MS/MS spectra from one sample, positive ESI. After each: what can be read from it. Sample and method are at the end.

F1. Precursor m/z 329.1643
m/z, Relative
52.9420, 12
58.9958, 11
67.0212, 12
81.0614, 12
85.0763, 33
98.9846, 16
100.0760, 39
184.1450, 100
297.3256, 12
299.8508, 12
Fragments with one fitting formula: 100.0760 C5H10NO+, 85.0763 C4H9N2+. Ranked ion formulas (unconfirmed): C14H25N4O3S+ (54% of fragment height). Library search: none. Retention 4.5 min. Energy setting: 35.

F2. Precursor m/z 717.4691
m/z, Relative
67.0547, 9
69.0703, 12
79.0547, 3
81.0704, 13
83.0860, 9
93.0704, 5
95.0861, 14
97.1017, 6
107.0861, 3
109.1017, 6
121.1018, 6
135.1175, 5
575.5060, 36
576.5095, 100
Ion formula probably C36H71NaO10P+. The spectrum may be mixed. Retention 11.7 min. Energy setting: 35.
Fragment ions: 67.0547 C5H7+ | 69.0703 C5H9+ | 81.0704 C6H9+ | 83.0860 C6H11+ | 93.0704 C7H9+ | 95.0861 C7H11+ | 97.1017 C7H13+ | 109.1017 C8H13+ | 121.1018 C9H13+ | 135.1175 C10H15+

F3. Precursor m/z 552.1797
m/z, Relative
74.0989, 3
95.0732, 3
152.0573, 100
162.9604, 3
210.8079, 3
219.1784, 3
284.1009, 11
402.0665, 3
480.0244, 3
Ranked ion formulas (unconfirmed): C18H39N3O10PS2+ (79% of fragment height). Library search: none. Retention 3.9 min. Energy setting: 35.

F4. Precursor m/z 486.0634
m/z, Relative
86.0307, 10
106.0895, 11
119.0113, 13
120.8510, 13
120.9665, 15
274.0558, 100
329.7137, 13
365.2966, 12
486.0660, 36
Likely N(6)-(1,2-dicarboxyethyl)-AMP, O=C(O)CC(Nc1ncnc2c1ncn2C1OC(COP(=O)(O)O)C(O)C1O)C(=O)O (C14H18N5O11P, [M+Na]+). This ion alone may not settle the call. Retention 4.3 min. Energy setting: 35.
Fragment ions: 119.0113 C5H4NaO2+ | 486.0660 C14H18N5NaO11P+ (precursor)

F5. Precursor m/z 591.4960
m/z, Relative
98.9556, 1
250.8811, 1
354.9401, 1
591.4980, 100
Ion formula probably C35H68NaO5+. A better scan would help confirm this. Retention 10.6 min. Energy setting: 35.

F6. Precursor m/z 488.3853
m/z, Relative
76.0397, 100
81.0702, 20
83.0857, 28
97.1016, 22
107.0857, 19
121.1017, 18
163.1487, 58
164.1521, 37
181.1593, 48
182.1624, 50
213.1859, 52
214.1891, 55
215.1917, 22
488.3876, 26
Fragments with one fitting formula: 163.1487 C12H19+, 121.1017 C9H13+, 107.0857 C8H11+, 97.1016 C7H13+, 83.0857 C6H11+, 81.0702 C6H9+, 76.0397 C2H6NO2+. No confident formula. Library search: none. Retention 10.6 min. Energy setting: 35.

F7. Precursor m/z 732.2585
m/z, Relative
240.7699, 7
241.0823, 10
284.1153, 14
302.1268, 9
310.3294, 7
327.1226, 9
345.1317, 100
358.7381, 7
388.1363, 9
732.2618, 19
No confident formula. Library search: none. Retention 5.0 min. Energy setting: 35.

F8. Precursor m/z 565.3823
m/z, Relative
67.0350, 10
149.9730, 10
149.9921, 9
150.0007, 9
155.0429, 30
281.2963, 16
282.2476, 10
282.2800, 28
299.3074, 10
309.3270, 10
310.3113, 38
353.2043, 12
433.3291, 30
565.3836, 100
Ion C29H54N2NaO7+, likely [M+Na]+ of C29H54N2O7; structure open. Likely class: Carboxylic acids and derivatives. This ion alone may not settle the call. Retention 10.6 min. Energy setting: 35.
Fragment ions: 150.0007 CH5NNaO6+ | 155.0429 C4H8N2NaO3+ | 281.2963 C18H37N2+ | 282.2800 C18H36NO+ | 299.3074 C18H39N2O+ | 309.3270 C20H41N2+ | 310.3113 C20H40NO+ | 433.3291 C22H45N2O6+ (C7H9NaO lost) | 565.3836 C29H54N2NaO7+ (precursor)

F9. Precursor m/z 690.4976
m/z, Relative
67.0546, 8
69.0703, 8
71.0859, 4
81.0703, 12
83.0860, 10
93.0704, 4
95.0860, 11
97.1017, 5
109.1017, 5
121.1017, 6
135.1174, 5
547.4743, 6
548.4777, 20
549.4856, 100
Fragments with one fitting formula: 135.1174 C10H15+, 121.1017 C9H13+, 109.1017 C8H13+, 95.0860 C7H11+, 83.0860 C6H11+, 81.0703 C6H9+, 69.0703 C5H9+, 67.0546 C5H7+. No confident formula. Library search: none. Retention 11.3 min. Energy setting: 35.

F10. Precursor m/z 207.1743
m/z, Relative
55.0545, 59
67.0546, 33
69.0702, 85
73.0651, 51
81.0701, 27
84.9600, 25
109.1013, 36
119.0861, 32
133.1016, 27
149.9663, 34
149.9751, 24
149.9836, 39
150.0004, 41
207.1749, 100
Ion formula probably C14H23O+. Retention 6.3 min. Energy setting: 35.
Fragment ions: 55.0545 C4H7+ (C10H16O lost) | 67.0546 C5H7+ (C9H16O lost) | 69.0702 C5H9+ (C9H14O lost) | 73.0651 C4H9O+ (C10H14 lost) | 81.0701 C6H9+ (C8H14O lost) | 109.1013 C8H13+ (C6H10O lost) | 119.0861 C9H11+ (C5H12O lost) | 133.1016 C10H13+ (C4H10O lost) | 207.1749 C14H23O+ (precursor)

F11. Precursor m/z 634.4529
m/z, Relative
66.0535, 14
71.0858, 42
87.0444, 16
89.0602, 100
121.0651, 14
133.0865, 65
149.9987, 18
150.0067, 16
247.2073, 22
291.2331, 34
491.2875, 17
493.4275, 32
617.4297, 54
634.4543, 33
Likely Nonoxynol-9, CCCCCCCCCc1ccc(OCCOCCOCCOCCOCCOCCOCCOCCOCCO)cc1 (C33H60O10, [M+NH4]+). Retention 11.0 min. Energy setting: 35.
Fragment ions: 71.0858 C5H11+ | 87.0444 C4H7O2+ | 89.0602 C4H9O2+ | 121.0651 C8H9O+ | 133.0865 C6H13O3+ | 247.2073 C17H27O+ | 291.2331 C19H31O2+ | 491.2875 C24H43O10+ (C9H21N lost) | 493.4275 C31H57O4+ (C2H7NO6 lost) | 617.4297 C33H61O10+ (NH3 lost) | 634.4543 C33H64NO10+ (precursor)
Structure candidates for C33H60O10 [M+NH4]+, most likely first: Nonoxynol-9, CCCCCCCCCc1ccc(OCCOCCOCCOCCOCCOCCOCCOCCOCCO)cc1: 0.80 | CCC(C)CC(C)(CC)c1ccc(OCCOCCOCCOCCOCCOCCOCCOCCOCCO)cc1: 0.05 | other: 0.15

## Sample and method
Organism or sample type: Vibrio cholerae
Acquired on: Thermo Fusion Orbitrap
Strain: N16961 background
Material: bacterial cells
Method: rp pos
Run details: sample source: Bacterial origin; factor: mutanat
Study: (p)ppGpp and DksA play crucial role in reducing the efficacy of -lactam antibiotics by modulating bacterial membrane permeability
